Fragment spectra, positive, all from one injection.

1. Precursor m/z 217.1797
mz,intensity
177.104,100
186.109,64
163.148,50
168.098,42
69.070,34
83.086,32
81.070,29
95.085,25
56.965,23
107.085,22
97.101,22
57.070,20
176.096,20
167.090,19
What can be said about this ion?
Likely formula C12H24O3 ([M+H]+, ion C12H25O3+). Retention 5.2 min.

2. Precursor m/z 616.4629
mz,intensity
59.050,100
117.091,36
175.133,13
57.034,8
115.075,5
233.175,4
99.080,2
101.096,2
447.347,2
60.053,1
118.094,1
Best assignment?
[M+NH4]+ of C30H62O11, probably PPG (10), CC(O)COC(C)COC(C)COC(C)COC(C)COC(C)COC(C)COC(C)COC(C)COC(C)CO. Class: Organooxygen compounds. (p = 0.81). Retention 5.2 min.
Candidates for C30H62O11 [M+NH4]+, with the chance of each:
PPG (10), CC(O)COC(C)COC(C)COC(C)COC(C)COC(C)COC(C)COC(C)COC(C)COC(C)CO: 0.81
CC(O)COC(C)COC(C)COC(C)COC(C)COCC(C)OCC(C)OCC(C)OCC(C)OCC(C)O: 0.06
something else: 0.13

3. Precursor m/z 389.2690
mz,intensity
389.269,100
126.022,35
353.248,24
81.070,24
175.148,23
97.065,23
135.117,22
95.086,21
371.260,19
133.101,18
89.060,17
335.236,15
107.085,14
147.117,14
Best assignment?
Main product ions: 353.248 C24H33O2+, 175.148 C13H19+, 135.117 C10H15+, 97.065 C6H9O+, 95.086 C7H11+, 81.070 C6H9+. Composition C24H37O4+; not identified further. Class: Steroids and steroid derivatives. (p = 0.99). Retention 5.2 min.

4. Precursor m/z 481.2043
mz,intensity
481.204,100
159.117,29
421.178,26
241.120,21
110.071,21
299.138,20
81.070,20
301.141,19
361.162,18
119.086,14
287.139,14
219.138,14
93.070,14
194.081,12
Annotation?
Likely formula C22H34O10 ([M+Na]+, ion C22H34NaO10+). A better scan would help confirm this. (p = 0.88). Retention 5.2 min.

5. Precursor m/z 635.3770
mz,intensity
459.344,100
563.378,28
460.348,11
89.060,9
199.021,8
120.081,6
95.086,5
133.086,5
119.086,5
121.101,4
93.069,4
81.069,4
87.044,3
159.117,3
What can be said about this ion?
Likely formula C33H56O10 ([M+Na]+, ion C33H56NaO10+). Class: Steroids and steroid derivatives. (p = 0.85). Retention 5.2 min.

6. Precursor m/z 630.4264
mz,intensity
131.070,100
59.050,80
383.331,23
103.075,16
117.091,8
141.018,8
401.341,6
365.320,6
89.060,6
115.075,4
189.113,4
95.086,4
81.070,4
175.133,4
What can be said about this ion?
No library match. Candidate ion formulas, none certain: C39H56N3O4+ (97% of fragment height). Low-mass fragments fit 131.070 C6H11O3+, 117.091 C6H13O2+, 103.075 C5H11O2+, 89.060 C4H9O2+, 59.050 C3H7O+. Retention 5.2 min.

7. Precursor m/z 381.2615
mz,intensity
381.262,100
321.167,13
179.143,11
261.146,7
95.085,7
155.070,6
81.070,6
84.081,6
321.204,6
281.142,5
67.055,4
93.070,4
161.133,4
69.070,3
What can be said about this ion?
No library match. No formula scored well. Low-mass fragments fit 161.133 C12H17+, 155.070 C8H11O3+, 95.085 C7H11+, 93.070 C7H9+, 84.081 C5H10N+, 81.070 C6H9+, 69.070 C5H9+, 67.055 C5H7+. Commonly read as 84.081 (lysine or pipecolate immonium), though other structures fit. Retention 5.3 min.

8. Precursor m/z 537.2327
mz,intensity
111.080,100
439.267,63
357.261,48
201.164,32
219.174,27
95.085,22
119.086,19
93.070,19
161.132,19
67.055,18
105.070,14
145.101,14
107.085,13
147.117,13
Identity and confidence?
Likely formula C22H42O11S ([M+Na]+, ion C22H42NaO11S+). A better scan would help confirm this. (p = 0.71). Retention 5.3 min.
Candidates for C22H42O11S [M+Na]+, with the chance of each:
CCCCCCCCCCOCCOCCOCCOCCOC(=O)CC(C(=O)O)S(=O)(=O)O (in silico): 0.06
CCCCCCCCCCOCCOCCOCCOCCOC(=O)C(CC(=O)O)S(=O)(=O)O (in silico): 0.04
O=C(CC(C(=O)O)S(=O)(=O)O)OCCCCCCCCCCCCOCCOCCOCCO: 0.03
something else: 0.87

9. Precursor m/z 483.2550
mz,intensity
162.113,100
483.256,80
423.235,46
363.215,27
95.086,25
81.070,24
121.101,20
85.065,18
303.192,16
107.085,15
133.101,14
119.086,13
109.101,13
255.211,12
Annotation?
Ion formula probably C23H40NaO9+. Another ion of the same compound would help confirm this. (p = 0.59). Retention 5.3 min.

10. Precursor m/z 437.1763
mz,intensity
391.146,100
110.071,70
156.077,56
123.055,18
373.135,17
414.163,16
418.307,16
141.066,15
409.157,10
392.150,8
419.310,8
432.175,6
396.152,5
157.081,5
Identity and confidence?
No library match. No formula scored well. Low-mass fragments fit 156.077 C6H10N3O2+, 141.066 C6H9N2O2+, 123.055 C6H7N2O+, 110.071 C5H8N3+. Commonly read as 110.071 (histidine immonium), though other structures fit. Retention 5.3 min.

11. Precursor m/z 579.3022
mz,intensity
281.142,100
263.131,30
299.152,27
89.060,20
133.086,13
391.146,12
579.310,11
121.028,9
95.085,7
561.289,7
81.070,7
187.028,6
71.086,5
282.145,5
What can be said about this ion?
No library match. Candidate ion formulas, none certain: C28H43N4O9+ (92% of fragment height). Low-mass fragments fit 133.086 C6H13O3+, 95.085 C7H11+, 89.060 C4H9O2+, 81.070 C6H9+, 71.086 C5H11+. Commonly read as 89.060 (polyethylene glycol unit), though other structures fit. Retention 5.3 min.

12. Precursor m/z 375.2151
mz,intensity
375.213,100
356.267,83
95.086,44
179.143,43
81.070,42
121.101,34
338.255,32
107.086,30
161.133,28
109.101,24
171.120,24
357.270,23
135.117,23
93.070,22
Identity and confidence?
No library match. No formula scored well. Low-mass fragments fit 161.133 C12H17+, 135.117 C10H15+, 109.101 C8H13+, 107.086 C8H11+, 95.086 C7H11+, 93.070 C7H9+, 81.070 C6H9+. Retention 5.3 min.

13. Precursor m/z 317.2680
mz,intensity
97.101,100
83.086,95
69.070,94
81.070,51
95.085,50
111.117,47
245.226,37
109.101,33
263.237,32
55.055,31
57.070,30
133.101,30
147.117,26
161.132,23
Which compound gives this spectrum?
[M+H]+ of C18H36O4; probably 9,10-Dihydroxystearic acid, CCCCCCCCC(O)C(O)CCCCCCCC(=O)O or a near isomer. (p = 0.84). Retention 5.3 min.

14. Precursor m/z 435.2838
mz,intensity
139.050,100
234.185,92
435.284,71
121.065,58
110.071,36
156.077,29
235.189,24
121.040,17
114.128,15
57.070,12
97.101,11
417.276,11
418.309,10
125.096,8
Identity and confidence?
Ion formula probably C24H39N2O5+. A better scan would help confirm this. (p = 0.76). Retention 5.3 min.

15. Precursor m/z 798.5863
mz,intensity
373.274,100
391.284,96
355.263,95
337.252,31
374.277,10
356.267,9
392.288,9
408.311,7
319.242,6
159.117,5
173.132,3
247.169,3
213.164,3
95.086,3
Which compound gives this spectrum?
Ion formula probably C48H80NO8+. Another ion of the same compound would help confirm this. (p = 0.81). Retention 5.4 min.

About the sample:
Source: Homo sapiens
Acquired on: Q Exactive
Study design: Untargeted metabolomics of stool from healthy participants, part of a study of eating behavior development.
Material: stool
Method: C18 RP-UHPLC, Q Exactive, positive mode
Extract: ethanol-water (9:1)
Clinical group: healthy
Dataset: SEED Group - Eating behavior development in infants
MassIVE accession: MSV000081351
